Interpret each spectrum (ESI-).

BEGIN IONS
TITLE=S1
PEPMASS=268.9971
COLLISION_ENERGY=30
189.040 58 C7H9O6- loss of SO3
174.016 18
129.019 100 C5H5O4- loss of C2H4O5S
113.995 4
99.007 8 C4H3O3- loss of C3H6O6S
96.959 9 HO4S- loss of C7H8O5
END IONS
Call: Ion C7H9O9S-, likely [M-H]- of C7H10O9S; structure open. Confidence 0.74. Retention 242 s.
Ranked candidates for C7H10O9S [M-H]-: 0.13 COC1=C(OS(=O)(=O)O)C(=O)OC1C(O)CO (in silico); 0.08 COC1=C(OS(=O)(=O)O)C(C(O)CO)OC1=O (in silico); 0.79 none of these

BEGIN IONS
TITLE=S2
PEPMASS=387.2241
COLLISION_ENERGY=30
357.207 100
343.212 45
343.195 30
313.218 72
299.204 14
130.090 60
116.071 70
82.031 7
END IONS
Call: Tentative composition C17H31N4O6-. A better scan would help confirm this. Much of the strong signal is not assigned to this ion. Retention 230 s.

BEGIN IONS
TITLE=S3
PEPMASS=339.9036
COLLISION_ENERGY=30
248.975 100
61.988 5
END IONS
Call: Likely inorganic or metal-containing ion. A better scan would help confirm this. Confidence 0.78. Retention 243 s.

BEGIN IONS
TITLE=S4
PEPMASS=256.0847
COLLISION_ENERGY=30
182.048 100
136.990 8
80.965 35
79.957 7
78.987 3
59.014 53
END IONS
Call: Formula candidates: C8H18NO6S-, score 0.61. The first would be C8H19NO6S as [M-H]-. If C8H18NO6S-: assigned ions: 182.048 C5H12NO4S-, 136.990 C3H5O4S-, 80.965 HO3S-, 59.014 C2H3O2-. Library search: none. Retention 231 s.

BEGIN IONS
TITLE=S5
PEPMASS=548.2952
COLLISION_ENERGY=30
548.302 5 precursor
548.288 4
461.278 3
461.260 3
171.005 100 C3H8O6P-
152.995 2
78.960 5 O3P-
END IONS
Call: Tentatively the lipid LPS 20:2 (C26H48NO9P, [M-H]-). Confidence 0.67. Retention 235 s.

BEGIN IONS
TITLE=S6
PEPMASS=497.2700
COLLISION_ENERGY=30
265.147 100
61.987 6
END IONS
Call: Tentatively the lipid LPS 16:0 (C22H44NO9P, [M-H]-). The selected precursor is its M+1 isotope peak. Confidence 0.52. Retention 244 s.

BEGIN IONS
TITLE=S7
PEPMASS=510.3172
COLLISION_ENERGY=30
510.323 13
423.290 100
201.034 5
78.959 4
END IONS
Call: Composition C24H49NO8P-; not identified further. A better scan would help confirm this. Retention 232 s.

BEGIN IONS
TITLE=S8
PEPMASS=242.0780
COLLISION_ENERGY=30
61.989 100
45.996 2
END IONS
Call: Tentative composition C9H12N3O5-. Confidence 0.71. Retention 230 s.

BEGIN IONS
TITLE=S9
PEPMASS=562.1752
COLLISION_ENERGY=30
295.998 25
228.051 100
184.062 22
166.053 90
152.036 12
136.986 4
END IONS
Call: Formula candidates: C27H32NO10S-, score 0.36. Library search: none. Retention 230 s.

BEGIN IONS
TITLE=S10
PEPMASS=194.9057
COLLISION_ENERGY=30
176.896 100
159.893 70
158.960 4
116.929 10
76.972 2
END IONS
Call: Likely inorganic or metal-containing ion. Confidence 0.80. Retention 246 s.

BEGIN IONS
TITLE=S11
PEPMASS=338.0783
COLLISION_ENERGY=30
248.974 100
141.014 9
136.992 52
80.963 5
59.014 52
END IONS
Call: Formula candidates: C15H17FN3OS2-, score 0.89; C14H16N3O5S-, score 0.09. The first would be C15H18FN3OS2 as [M-H]-. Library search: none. Retention 230 s.

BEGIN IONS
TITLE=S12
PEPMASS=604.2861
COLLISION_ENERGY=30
604.286 18 precursor
541.339 2
517.256 100 C25H42O9P- loss of C3H5NO2
152.995 3
END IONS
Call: Tentative composition C28H47NO11P-. Another ion of the same compound would help confirm this. Confidence 0.75. Retention 244 s.

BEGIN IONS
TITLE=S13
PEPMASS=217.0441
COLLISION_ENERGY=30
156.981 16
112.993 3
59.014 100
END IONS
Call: Fragments with one fitting formula: 59.014 C2H3O2-. Formula candidates: C7H9N2O6-, score 0.12. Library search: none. The spectrum may be mixed. Retention 244 s.

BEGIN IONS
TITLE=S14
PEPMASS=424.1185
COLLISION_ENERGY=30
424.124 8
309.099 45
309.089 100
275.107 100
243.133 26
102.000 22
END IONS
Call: Formula candidates: C18H22N3O7S-, score 0.54. The first would be C18H23N3O7S as [M-H]-. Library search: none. Retention 244 s.

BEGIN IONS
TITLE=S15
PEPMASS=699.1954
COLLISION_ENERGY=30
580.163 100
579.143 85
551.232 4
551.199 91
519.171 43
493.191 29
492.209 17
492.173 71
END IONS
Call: Formula candidates: C27H39O21-, score 0.40; C45H31O8-, score 0.23. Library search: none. Retention 242 s.

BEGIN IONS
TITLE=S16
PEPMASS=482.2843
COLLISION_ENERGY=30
395.292 7 C20H44O5P- loss of C2HNO3
395.258 100 C19H40O6P- loss of C3H5NO2
78.958 9 O3P-
END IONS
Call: Tentatively the lipid LPS O-16:0 (C22H46NO8P, [M-H]-). A better scan would help confirm this. Confidence 0.66. Retention 235 s.

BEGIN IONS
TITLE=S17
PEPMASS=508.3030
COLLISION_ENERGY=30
421.271 100 C21H42O6P- loss of C3H5NO2
78.958 6 O3P-
END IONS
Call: Likely the lipid LPS O-18:1 (C24H48NO8P, [M-H]-). Confidence 0.75. Retention 233 s.

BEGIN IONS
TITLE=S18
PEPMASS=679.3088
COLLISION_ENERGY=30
679.308 100 precursor
661.295 12 C31H50O13P- loss of H2O
470.146 43
345.240 46 C22H33O3-
315.050 11
241.020 14
152.992 8
END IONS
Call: Tentatively the lipid LPI 20:4 (C29H49O12P, [M+CH3COO]-). Another ion of the same compound would help confirm this. Confidence 0.52. Retention 232 s.

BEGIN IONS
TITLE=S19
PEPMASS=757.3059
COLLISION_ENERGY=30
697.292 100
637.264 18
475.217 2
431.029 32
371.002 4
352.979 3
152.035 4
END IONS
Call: Formula candidates: C39H49O15-, score 0.54. The first would be C39H50O15 as [M-H]-. If C39H49O15-: main product ions: 697.292 C37H45O13-, 637.264 C35H41O11-, 431.029 C19H11O12-. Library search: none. Retention 234 s.

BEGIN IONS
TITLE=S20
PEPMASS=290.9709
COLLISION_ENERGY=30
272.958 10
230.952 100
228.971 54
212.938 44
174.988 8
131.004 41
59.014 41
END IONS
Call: Likely inorganic or metal-containing ion. A better scan would help confirm this. Confidence 0.78. Retention 237 s.

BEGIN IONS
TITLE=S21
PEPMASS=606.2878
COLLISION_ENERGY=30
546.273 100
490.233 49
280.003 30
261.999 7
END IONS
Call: Tentative composition C28H47NO11P-. The selected precursor is its M+2 isotope peak. Retention 229 s.

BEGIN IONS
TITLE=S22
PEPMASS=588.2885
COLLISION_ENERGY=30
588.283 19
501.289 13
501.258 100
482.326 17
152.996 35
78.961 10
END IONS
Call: Tentatively the lipid PS 22:4 (C28H46NO10P, [M-H]-). The selected precursor is its M+2 isotope peak. Confidence 0.59. Retention 235 s.

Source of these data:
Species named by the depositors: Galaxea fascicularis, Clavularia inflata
MS platform: ABI Sciex 6600 TripleTOF
This injection: material: whole coral holobiont; treatment: control (27 °C); time: 72 h; method: HILIC, negative mode; chromatography: HILIC; ACQUITY UPLC BEH Amide (100 x 2.1mm,1.7um)
Study: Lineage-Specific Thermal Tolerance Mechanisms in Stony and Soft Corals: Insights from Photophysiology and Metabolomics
